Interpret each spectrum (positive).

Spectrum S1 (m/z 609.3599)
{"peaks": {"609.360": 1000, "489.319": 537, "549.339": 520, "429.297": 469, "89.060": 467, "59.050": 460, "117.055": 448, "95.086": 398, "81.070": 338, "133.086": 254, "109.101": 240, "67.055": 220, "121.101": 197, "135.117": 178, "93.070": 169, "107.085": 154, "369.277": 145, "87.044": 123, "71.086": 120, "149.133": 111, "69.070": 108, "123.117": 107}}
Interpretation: Precursor loses C2H4O2 to 549.339, C6H12O6 to 429.297. Fragments with one fitting formula: 149.133 C11H17+, 135.117 C10H15+, 123.117 C9H15+, 117.055 C5H9O3+, 109.101 C8H13+, 107.085 C8H11+, 95.086 C7H11+, 93.070 C7H9+, 89.060 C4H9O2+, 87.044 C4H7O2+, 81.070 C6H9+, 71.086 C5H11+, 69.070 C5H9+, 67.055 C5H7+, 59.050 C3H7O+. Often a marker: 89.060 (polyethylene glycol unit); isomers are possible. Formula candidates: C31H54NaO10+ (score 0.22, explains 100%). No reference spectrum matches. tR 448 s.

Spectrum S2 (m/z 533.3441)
{"peaks": {"533.346": [1000, "precursor"], "59.050": [235, "C3H7O+"], "89.060": 157, "81.070": [95, "C6H9+"], "71.086": [88, "C5H11+"], "95.086": [72, "C7H11+"], "117.091": [65, "C6H13O2+"], "109.101": [64, "C8H13+"], "501.321": [62, "C28H46NaO6+ (CH4O lost)"], "133.086": 56, "87.044": [54, "C4H7O2+"], "121.101": 50, "57.070": [48, "C4H9+"], "67.054": [48, "C5H7+"], "69.070": [47, "C5H9+"], "501.819": 47, "97.101": [47, "C7H13+"], "85.101": [44, "C6H13+"], "83.086": [42, "C6H11+"], "119.086": [41, "C9H11+"], "123.117": [40, "C9H15+"], "107.085": [38, "C8H11+"]}}
Interpretation: Ion formula probably C29H50NaO7+. This ion alone may not settle the call. tR 448 s.

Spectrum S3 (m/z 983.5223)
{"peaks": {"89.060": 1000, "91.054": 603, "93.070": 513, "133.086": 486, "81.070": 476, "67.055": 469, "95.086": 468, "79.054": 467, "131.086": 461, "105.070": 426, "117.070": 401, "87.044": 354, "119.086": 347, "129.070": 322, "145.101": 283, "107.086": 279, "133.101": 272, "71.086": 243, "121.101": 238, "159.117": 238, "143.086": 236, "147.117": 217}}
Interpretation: Fragments with one fitting formula: 159.117 C12H15+, 147.117 C11H15+, 145.101 C11H13+, 143.086 C11H11+, 131.086 C10H11+, 129.070 C10H9+, 119.086 C9H11+, 117.070 C9H9+, 107.086 C8H11+, 105.070 C8H9+, 95.086 C7H11+, 93.070 C7H9+, 91.054 C7H7+, 89.060 C4H9O2+, 87.044 C4H7O2+, 81.070 C6H9+, 79.054 C6H7+, 71.086 C5H11+, 67.055 C5H7+. Often a marker: 91.054 (benzyl or tropylium), 89.060 (polyethylene glycol unit); isomers are possible. No formula scored well. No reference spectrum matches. tR 448 s.

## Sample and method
Organism: Homo sapiens
MS platform: Q Exactive
Study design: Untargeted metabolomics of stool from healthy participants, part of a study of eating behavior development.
Method: C18 RP-UHPLC, Q Exactive, positive mode
Material: stool
Clinical group: healthy
Extract: ethanol-water (9:1)
Data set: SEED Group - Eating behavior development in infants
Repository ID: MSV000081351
